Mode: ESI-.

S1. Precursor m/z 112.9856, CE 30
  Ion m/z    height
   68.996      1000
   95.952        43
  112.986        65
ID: Tentatively Trifluoroacetic acid, O=C(O)C(F)(F)F (C2HF3O2, [M-H]-). Likely class: Carboxylic acids and derivatives. RT 11 s.
Possible structures for C2HF3O2 [M-H]- (probability): Trifluoroacetic acid, O=C(O)C(F)(F)F (0.69) | something else (0.31)
Peaks: m/z 68.996 CF3- (CO2 lost) | m/z 112.986 C2F3O2- precursor

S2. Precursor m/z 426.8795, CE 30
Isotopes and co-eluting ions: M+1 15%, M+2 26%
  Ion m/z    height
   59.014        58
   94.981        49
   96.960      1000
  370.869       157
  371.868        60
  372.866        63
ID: Likely inorganic or metal-containing ion. RT 11 s.

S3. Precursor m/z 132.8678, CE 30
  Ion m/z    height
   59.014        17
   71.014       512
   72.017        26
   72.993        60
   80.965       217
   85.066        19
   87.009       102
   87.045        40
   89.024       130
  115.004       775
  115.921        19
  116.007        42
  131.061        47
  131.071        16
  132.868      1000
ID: Not annotated. The spectrum may be mixed. RT 11 s.

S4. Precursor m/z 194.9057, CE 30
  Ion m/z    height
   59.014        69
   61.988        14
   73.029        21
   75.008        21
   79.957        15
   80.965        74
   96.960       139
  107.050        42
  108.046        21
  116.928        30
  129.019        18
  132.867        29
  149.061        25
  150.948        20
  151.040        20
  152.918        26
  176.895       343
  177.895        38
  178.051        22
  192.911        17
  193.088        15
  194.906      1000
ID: Likely inorganic or metal-containing ion. RT 12 s.

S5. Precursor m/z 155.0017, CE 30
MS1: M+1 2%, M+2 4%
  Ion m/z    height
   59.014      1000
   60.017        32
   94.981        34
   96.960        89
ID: Ion formula probably C3H7O5S-. This spectrum alone may not be enough to confirm it. RT 12 s.
Possible structures for C3H8O5S [M-H]- (probability): LLQ, O=S(=O)(O)CC(O)CO (0.45) | 2,2-dihydroxypropane-1-sulfonic acid, CC(O)(O)CS(=O)(=O)O (0.03) | something else (0.52)
Peaks: m/z 59.014 C2H3O2- (CH4O3S lost) | m/z 96.960 HO4S- (C3H6O lost)

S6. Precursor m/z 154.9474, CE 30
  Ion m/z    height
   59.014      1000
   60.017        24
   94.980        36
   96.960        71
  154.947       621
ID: Ion C2H3O4S2-, likely [M-H]- of C2H4O4S2; structure open. This scan alone may not settle the call. The spectrum may be mixed. RT 13 s.
Peaks: m/z 59.014 C2H3O2- (O2S2 lost) | m/z 96.960 HO4S- (C2H2S lost) | m/z 154.947 C2H3O4S2- precursor

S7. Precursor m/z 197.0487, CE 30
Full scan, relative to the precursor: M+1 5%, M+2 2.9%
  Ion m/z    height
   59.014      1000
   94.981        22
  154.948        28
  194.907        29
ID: Small ions: 59.014 C2H3O2-. Ranked ion formulas (unconfirmed): C6H13O5S-, score 0.87; C8H10N2O2P-, score 0.13. The first would be C6H14O5S as [M-H]-. RT 13 s.

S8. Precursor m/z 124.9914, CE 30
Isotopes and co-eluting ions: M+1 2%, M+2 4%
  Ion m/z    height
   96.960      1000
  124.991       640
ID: [M-H]- of C2H6O4S, probably Ethyl sulfate, CCOS(=O)(=O)O. Likely class: Organic sulfuric acids and derivatives. RT 13 s.
Possible structures for C2H6O4S [M-H]- (probability): Ethyl sulfate, CCOS(=O)(=O)O (0.86) | something else (0.14)
Peaks: m/z 96.960 HO4S- hydrogen sulfate | m/z 124.991 C2H5O4S- precursor

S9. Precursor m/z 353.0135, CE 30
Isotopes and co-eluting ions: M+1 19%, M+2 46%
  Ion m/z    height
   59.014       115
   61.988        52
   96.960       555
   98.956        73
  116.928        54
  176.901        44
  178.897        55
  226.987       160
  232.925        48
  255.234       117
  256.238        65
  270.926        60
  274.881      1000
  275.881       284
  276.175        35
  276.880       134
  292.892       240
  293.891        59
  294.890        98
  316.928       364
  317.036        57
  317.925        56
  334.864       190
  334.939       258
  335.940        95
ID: Likely inorganic or metal-containing ion. RT 15 s.

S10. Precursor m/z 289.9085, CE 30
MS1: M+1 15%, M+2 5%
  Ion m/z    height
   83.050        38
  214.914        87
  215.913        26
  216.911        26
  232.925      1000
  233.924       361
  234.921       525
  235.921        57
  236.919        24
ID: Likely inorganic or metal-containing ion. RT 15 s.

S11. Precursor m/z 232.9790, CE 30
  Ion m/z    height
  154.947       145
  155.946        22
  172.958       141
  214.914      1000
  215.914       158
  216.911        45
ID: Likely inorganic or metal-containing ion. The spectrum may be mixed. RT 15 s.

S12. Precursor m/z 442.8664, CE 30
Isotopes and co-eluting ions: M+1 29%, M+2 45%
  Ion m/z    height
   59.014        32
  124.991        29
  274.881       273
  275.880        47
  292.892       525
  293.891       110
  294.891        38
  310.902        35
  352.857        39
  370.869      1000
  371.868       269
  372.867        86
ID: Likely inorganic or metal-containing ion. RT 15 s.

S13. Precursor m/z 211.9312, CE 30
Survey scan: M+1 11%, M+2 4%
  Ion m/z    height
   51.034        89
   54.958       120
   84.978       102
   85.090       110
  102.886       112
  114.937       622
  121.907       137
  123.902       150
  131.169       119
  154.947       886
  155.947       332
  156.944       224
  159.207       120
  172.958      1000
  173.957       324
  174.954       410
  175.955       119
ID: Likely inorganic or metal-containing ion. RT 16 s.

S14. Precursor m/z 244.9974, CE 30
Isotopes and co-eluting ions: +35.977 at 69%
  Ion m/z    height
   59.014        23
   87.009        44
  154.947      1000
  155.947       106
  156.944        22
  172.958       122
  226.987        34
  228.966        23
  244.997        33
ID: Likely inorganic or metal-containing ion. RT 16 s.

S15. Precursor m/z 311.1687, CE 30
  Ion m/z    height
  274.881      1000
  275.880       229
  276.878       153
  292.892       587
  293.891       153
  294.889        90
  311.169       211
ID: Ion C17H27O3S-, likely [M-H]- of C17H28O3S; structure open. Some main peaks are unassigned, so the spectrum may be mixed. The spectrum may be mixed. RT 16 s.

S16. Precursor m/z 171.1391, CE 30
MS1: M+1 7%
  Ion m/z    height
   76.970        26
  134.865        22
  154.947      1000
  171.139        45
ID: Ion C10H19O2-, likely [M-H]- of C10H20O2; structure open. Some main peaks are unassigned, so the spectrum may be mixed. RT 17 s.

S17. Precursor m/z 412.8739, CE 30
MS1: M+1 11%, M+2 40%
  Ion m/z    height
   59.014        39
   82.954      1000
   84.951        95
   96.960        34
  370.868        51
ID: Likely inorganic or metal-containing ion. RT 18 s.

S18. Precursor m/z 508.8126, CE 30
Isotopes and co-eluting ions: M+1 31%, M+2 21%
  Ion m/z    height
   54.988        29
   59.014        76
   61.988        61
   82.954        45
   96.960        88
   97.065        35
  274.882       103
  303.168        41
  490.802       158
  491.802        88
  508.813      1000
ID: Likely inorganic or metal-containing ion. RT 19 s.

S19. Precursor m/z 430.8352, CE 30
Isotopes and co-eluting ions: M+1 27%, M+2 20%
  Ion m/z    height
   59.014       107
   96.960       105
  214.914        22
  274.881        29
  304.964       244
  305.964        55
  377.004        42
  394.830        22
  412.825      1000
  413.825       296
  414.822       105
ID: Likely inorganic or metal-containing ion. RT 19 s.

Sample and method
Acquired on: Thermo Q Exactive Orbitrap
Run type: blank
Study: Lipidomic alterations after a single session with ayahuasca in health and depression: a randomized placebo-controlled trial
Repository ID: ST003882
